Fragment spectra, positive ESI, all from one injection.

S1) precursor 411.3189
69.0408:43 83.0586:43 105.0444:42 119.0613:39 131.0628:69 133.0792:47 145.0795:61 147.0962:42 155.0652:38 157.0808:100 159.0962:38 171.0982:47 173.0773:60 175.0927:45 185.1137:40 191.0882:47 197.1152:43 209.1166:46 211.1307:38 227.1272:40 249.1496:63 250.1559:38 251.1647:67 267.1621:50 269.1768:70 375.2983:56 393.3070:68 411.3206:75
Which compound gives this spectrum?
Mass differences fit H2O to 393.3070, 2 H2O to 375.2983. By mass alone: 105.0444 C6H5N2+. Retention time: 359 s.

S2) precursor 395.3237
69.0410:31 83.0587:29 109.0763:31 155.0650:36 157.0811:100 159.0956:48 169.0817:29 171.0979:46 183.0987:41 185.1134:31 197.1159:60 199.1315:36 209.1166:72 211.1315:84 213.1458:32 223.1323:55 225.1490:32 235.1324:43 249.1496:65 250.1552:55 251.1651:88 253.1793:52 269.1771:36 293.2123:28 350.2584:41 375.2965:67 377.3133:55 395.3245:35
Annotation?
Mass differences fit H2O to 377.3133. By mass alone: 109.0763 C6H9N2+. Retention time: 357 s.

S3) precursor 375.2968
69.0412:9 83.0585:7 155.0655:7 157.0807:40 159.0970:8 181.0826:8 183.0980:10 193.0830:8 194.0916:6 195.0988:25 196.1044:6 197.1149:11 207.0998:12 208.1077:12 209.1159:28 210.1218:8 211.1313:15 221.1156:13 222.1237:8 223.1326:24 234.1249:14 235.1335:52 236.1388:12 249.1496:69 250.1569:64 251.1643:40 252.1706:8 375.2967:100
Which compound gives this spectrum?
Not annotated. Retention time: 360 s.

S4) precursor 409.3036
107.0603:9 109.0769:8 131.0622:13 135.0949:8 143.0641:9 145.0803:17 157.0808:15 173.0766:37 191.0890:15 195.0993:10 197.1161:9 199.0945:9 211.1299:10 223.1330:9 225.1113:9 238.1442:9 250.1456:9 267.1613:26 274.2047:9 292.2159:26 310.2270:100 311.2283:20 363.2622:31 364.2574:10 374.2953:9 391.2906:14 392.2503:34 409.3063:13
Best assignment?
Mass differences fit H2O to 391.2906, C2H6O to 363.2622. By mass alone: 109.0769 C6H9N2+, 107.0603 C6H7N2+. Retention time: 351 s.

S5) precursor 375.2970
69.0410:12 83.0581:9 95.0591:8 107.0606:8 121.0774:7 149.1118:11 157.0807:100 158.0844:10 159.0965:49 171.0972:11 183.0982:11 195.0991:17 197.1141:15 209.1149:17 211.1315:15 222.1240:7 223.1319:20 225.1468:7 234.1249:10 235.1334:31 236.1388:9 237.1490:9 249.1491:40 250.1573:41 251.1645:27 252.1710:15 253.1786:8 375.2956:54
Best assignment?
By mass alone: 107.0606 C6H7N2+. Retention time: 355 s.

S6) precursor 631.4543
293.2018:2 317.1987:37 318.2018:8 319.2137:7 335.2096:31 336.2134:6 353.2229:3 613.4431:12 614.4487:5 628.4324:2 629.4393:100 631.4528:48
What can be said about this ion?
Tentative composition C36H64NaO7+. Retention time: 359 s.

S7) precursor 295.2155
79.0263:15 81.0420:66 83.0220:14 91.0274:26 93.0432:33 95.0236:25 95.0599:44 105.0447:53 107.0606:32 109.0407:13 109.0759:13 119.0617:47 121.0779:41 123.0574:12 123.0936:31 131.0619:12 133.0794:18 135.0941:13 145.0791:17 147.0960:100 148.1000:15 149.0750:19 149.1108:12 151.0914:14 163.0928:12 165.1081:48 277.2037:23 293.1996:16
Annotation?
Mass differences fit H2O to 277.2037. By mass alone: 109.0759 C6H9N2+, 107.0606 C6H7N2+, 105.0447 C6H5N2+, 95.0599 C5H7N2+, 95.0236 C4H3N2O+. Retention time: 352 s.

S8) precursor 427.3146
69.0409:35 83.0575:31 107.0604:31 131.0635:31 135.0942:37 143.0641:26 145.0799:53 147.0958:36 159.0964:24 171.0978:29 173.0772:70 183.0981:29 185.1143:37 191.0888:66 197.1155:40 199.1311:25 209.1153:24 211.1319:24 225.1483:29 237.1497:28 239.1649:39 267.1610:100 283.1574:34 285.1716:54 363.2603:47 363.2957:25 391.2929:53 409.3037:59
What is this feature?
Mass differences fit H2O to 409.3037, 2 H2O to 391.2929. By mass alone: 107.0604 C6H7N2+. Retention time: 349 s.

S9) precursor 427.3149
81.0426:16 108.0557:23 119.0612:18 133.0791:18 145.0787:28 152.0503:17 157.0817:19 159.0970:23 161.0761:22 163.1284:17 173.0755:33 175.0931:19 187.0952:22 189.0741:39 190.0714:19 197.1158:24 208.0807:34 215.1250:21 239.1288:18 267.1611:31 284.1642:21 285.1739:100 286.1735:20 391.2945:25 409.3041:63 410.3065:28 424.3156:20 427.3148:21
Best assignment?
Mass differences fit H2O to 409.3041, 2 H2O to 391.2945. By mass alone: 152.0503 C11H6N+. Retention time: 356 s.

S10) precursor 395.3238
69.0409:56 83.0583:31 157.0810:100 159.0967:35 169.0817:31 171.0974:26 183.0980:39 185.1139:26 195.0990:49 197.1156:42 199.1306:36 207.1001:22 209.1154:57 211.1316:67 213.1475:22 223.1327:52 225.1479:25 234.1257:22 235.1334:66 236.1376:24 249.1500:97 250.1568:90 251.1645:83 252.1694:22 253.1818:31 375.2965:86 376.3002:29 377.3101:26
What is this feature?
Not annotated. Retention time: 355 s.

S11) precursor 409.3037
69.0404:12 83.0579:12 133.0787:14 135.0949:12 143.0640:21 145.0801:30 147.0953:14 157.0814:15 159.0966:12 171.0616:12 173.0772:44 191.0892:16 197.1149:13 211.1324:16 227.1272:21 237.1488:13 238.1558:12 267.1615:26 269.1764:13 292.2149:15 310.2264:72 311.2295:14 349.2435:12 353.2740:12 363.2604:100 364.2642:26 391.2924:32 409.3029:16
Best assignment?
Mass differences fit H2O to 391.2924, C2H6O to 363.2604. Retention time: 349 s.

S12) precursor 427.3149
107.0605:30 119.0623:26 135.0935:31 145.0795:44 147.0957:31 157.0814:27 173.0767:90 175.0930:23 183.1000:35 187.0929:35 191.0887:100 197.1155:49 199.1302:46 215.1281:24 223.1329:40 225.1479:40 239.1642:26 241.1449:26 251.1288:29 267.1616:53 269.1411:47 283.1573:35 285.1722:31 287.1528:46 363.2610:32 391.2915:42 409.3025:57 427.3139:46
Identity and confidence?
Mass differences fit H2O to 409.3025, 2 H2O to 391.2915. By mass alone: 107.0605 C6H7N2+. Retention time: 348 s.

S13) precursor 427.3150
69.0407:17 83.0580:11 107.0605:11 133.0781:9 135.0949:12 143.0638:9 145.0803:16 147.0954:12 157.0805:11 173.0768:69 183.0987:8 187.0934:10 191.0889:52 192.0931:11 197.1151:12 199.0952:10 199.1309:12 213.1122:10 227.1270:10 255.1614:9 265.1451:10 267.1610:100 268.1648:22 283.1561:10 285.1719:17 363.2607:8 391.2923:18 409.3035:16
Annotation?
Mass differences fit H2O to 409.3035, 2 H2O to 391.2923. By mass alone: 107.0605 C6H7N2+. Retention time: 350 s.

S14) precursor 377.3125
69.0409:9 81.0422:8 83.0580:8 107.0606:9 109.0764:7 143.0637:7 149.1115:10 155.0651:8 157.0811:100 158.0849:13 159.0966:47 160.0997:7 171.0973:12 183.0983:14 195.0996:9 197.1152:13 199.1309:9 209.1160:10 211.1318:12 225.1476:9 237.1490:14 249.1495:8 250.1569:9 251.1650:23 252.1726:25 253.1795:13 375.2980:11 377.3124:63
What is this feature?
By mass alone: 109.0764 C6H9N2+, 107.0606 C6H7N2+. Retention time: 354 s.

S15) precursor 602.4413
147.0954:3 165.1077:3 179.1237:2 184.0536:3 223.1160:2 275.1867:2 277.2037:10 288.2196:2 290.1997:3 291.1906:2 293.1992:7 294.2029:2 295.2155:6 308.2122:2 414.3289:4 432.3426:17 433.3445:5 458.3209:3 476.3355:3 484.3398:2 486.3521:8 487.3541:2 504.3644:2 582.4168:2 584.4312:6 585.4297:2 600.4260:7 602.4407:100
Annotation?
Tentative composition C34H61NNaO6+. Retention time: 353 s.
Peak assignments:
- m/z 275.1867 C14H27O5+
- m/z 277.2037 C17H27NO2+•
- m/z 295.2155 C17H29NO3+•
- m/z 432.3426 C25H47NNaO3+
- m/z 484.3398 C28H47NNaO4+
- m/z 504.3644 C28H51NNaO5+
- m/z 584.4312 C34H59NNaO5+
- m/z 602.4407 C34H61NNaO6+ precursor

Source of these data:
Source: Ramariopsis kunzei
Mass spectrometer: impact HD
Extract: methanol
Setting: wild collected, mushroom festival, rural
Material: mushroom fruiting body tissue
Title: Mount Pisgah Mushrooms 2019 Samples
